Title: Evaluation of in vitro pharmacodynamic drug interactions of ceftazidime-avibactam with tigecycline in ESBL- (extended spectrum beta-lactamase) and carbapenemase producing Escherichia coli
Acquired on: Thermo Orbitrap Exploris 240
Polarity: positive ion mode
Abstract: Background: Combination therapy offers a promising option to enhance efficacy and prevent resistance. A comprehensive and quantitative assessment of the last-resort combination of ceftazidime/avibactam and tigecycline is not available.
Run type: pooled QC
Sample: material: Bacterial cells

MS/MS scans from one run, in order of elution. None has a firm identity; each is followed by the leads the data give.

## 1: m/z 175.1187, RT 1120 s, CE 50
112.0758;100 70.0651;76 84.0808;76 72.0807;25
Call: Likely Arginine, NC(N)=NCCCC(N)C(=O)O (C6H14N4O2, [M+H]+). Class: Carboxylic acids and derivatives. The spectrum may be mixed.
Possible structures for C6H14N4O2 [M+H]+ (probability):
- Arginine, NC(N)=NCCCC(N)C(=O)O: 0.74
- something else: 0.26
Annotated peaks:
- 70.0651: C4H8N+
- 72.0807: C4H10N+
- 84.0808: C5H10N+

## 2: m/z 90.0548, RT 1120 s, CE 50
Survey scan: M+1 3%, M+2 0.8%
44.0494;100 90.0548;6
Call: [M+H]+ of C3H7NO2; best candidate, uncertain: Alanine, CC(N)C(=O)O. Class: Carboxylic acids and derivatives.
Possible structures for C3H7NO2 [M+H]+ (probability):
- Alanine, CC(N)C(=O)O: 0.51
- Sarcosine, CNCC(=O)O: 0.13
- something else: 0.36
Annotated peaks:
- 44.0494: C2H6N+
- 90.0548: C3H8NO2+ precursor

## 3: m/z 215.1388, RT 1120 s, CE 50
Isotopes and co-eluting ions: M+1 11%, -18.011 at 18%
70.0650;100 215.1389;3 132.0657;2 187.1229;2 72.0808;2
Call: [M+H]+ of C10H18N2O3; a weak lead is H-Pro-Val-OH, CC(C)C(NC(=O)C1CCCN1)C(=O)O or something close to it. Class: Carboxylic acids and derivatives.
Possible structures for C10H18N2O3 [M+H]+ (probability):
- H-Pro-Val-OH, CC(C)C(NC(=O)C1CCCN1)C(=O)O: 0.36
- something else: 0.64
Annotated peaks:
- 70.0650: C4H8N+
- 215.1389: C10H19N2O3+ precursor

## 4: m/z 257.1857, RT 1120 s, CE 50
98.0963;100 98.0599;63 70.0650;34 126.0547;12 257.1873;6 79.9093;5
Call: Tentative composition C13H25N2O3+. The spectrum may be mixed.
Annotated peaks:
- 70.0650: C4H8N+
- 98.0599: C5H8NO+
- 98.0963: C6H12N+
- 126.0547: C6H8NO2+
- 257.1873: C13H25N2O3+ precursor

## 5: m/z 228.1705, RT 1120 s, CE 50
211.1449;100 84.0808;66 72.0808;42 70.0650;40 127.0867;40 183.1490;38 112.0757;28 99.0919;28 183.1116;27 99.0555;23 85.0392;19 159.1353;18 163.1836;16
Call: Ion formula C11H22N3O2+; adduct and structure open. The spectrum may be mixed.
Annotated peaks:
- 70.0650: C4H8N+
- 72.0808: C4H10N+
- 84.0808: C5H10N+
- 85.0392: C3H5N2O+
- 99.0555: C4H7N2O+
- 99.0919: C5H11N2+
- 112.0757: C6H10NO+
- 127.0867: C6H11N2O+
- 183.1116: C9H15N2O2+
- 183.1490: C10H19N2O+

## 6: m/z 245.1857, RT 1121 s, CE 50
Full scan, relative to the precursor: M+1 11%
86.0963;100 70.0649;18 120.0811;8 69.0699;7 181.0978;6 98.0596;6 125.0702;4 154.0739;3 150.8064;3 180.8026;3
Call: [M+H]+ of C12H24N2O3; a weak lead is H-Leu-Ile-OH, CCC(C)C(NC(=O)C(N)CC(C)C)C(=O)O or something close to it.
Annotated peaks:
- 69.0699: C5H9+
- 70.0649: C4H8N+
- 86.0963: C5H12N+
- 98.0596: C5H8NO+
- 120.0811: C8H10N+

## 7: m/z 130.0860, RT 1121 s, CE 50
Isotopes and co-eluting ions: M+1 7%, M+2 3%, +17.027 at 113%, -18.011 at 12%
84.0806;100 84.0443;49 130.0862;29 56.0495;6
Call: [M+H]+ of C6H11NO2; best candidate, uncertain: Pipecolic acid, O=C(O)C1CCCCN1. Class: Carboxylic acids and derivatives.
Possible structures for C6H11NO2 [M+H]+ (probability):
- Pipecolic acid, O=C(O)C1CCCCN1: 0.70
- something else: 0.30
Annotated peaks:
- 56.0495: C3H6N+
- 84.0443: C4H6NO+
- 84.0806: C5H10N+
- 130.0862: C6H12NO2+ precursor

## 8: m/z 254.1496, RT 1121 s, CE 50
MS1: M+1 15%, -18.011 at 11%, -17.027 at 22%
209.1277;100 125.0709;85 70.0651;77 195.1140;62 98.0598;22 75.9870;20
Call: Tentative composition C12H20N3O3+.
Annotated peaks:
- 70.0651: C4H8N+
- 98.0598: C5H8NO+
- 125.0709: C6H9N2O+
- 209.1277: C11H17N2O2+

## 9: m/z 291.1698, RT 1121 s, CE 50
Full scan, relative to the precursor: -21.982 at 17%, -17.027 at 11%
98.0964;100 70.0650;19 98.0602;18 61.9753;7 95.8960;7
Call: [M+H]+ of C16H22N2O3; a weak lead is ethyl piperidinoacetylaminobenzoate, CCOC(=O)c1ccc(NC(=O)CN2CCCCC2)cc1 or something close to it. Class: Benzene and substituted derivatives.
Possible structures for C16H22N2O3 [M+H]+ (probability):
- ethyl piperidinoacetylaminobenzoate, CCOC(=O)c1ccc(NC(=O)CN2CCCCC2)cc1: 0.42
- CN1CCCCC1C(=O)NC(Cc1ccccc1)C(=O)O: 0.05
- something else: 0.53
Annotated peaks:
- 70.0650: C4H8N+
- 98.0602: C5H8NO+
- 98.0964: C6H12N+

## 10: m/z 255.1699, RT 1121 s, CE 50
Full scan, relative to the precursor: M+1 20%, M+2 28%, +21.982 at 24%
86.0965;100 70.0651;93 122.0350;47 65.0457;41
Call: Tentative composition C13H23N2O3+.
Annotated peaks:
- 70.0651: C4H8N+
- 86.0965: C5H12N+

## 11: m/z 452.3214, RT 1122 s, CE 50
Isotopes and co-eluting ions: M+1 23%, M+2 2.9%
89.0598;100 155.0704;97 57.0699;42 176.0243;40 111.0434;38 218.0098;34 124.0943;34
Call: Likely Bis[2-(2-butoxyethoxy)ethyl] hexandioate, CCCCOCCOCCOC(=O)CCCCC(=O)OCCOCCOCCCC or a close isomer (C22H42O8, [M+NH4]+).
Possible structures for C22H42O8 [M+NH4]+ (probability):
- Bis[2-(2-butoxyethoxy)ethyl] hexandioate, CCCCOCCOCCOC(=O)CCCCC(=O)OCCOCCOCCCC: 0.49
- bis[2-[2-(2-methylpropoxy)ethoxy]ethyl] hexanedioate, CC(C)COCCOCCOC(=O)CCCCC(=O)OCCOCCOCC(C)C: 0.04
- something else: 0.47
Annotated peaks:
- 57.0699: C4H9+
- 89.0598: C4H9O2+
- 111.0434: C6H7O2+
- 155.0704: C8H11O3+

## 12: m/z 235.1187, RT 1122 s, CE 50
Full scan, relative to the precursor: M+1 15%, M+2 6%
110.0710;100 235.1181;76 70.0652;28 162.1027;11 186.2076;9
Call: Likely Cyclo(his-pro), O=C1C(Cc2cnc[nH]2)N=C(O)C2CCCN12 (C11H14N4O2, [M+H]+). Class: Carboxylic acids and derivatives.
Possible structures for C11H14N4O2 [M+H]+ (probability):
- Cyclo(his-pro), O=C1C(Cc2cnc[nH]2)N=C(O)C2CCCN12: 0.76
- something else: 0.24
Annotated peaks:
- 70.0652: C4H8N+ pyrrolinium (proline/pyrrolidine immonium)
- 110.0710: C5H8N3+ histidine immonium
- 162.1027: C9H12N3+
- 235.1181: C11H15N4O2+ precursor

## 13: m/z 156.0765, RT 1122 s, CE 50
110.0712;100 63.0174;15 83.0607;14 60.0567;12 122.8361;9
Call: [M+H]+ of C6H9N3O2; best candidate, uncertain: histidine, NC(Cc1c[nH]cn1)C(=O)O. Class: Carboxylic acids and derivatives.
Possible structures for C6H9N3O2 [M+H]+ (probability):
- histidine, NC(Cc1c[nH]cn1)C(=O)O: 0.61
- something else: 0.39
Annotated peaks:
- 83.0607: C4H7N2+
- 110.0712: C5H8N3+

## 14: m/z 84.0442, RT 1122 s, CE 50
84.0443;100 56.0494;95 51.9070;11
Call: Ion C4H6NO+, likely [M+H]+ of C4H5NO; structure open. This scan alone may not settle the call. The spectrum may be mixed.
Annotated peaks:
- 56.0494: C3H6N+
- 84.0443: C4H6NO+ precursor

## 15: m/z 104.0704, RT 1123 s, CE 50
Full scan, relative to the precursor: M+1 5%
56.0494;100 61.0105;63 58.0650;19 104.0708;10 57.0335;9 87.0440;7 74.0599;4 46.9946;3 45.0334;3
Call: Ion C4H10NO2+, likely [M+H]+ of C4H9NO2; structure open.
Possible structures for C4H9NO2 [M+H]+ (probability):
- (3-aminooxetan-3-yl)methanol, NC1(CO)COC1: 0.11
- something else: 0.89
Annotated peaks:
- 56.0494: C3H6N+
- 57.0335: C3H5O+
- 58.0650: C3H8N+
- 74.0599: C3H8NO+
- 87.0440: C4H7O2+
- 104.0708: C4H10NO2+ precursor

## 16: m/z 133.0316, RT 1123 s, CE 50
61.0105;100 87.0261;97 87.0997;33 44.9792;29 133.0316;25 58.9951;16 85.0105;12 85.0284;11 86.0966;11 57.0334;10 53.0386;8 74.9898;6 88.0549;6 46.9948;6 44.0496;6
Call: Mass differences fit CH2O2 to 87.0261. Fragments with one fitting formula: 85.0284 C4H5O2+, 57.0334 C3H5O+, 53.0386 C4H5+. The spectrum may be mixed.

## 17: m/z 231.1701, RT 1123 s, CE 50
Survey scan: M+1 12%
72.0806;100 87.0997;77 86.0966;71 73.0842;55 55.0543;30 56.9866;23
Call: Ion C11H23N2O3+, likely [M+H]+ of C11H22N2O3; structure open. Class: Carboxylic acids and derivatives.
Possible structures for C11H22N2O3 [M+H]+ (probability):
- Valylleucine, CC(C)CC(NC(=O)C(N)C(C)C)C(=O)O: 0.13
- ValylIsoleucine, CCC(C)C(NC(=O)C(N)C(C)C)C(=O)O: 0.09
- something else: 0.78
Annotated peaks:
- 55.0543: C4H7+
- 72.0806: C4H10N+
- 86.0966: C5H12N+

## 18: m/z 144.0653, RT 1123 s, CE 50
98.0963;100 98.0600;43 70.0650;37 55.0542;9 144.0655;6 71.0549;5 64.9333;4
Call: Ion C6H10NO3+, likely [M+H]+ of C6H9NO3; structure open. The spectrum may be mixed.

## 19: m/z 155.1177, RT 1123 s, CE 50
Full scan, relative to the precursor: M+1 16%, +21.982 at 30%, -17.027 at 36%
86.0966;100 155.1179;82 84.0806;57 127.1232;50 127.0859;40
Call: Ion C8H15N2O+, likely [M+H]+ of C8H14N2O; structure open. Class: Carboxylic acids and derivatives.
Annotated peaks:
- 84.0806: C5H10N+
- 86.0966: C5H12N+
- 127.0859: C6H11N2O+
- 127.1232: C7H15N2+
- 155.1179: C8H15N2O+ precursor
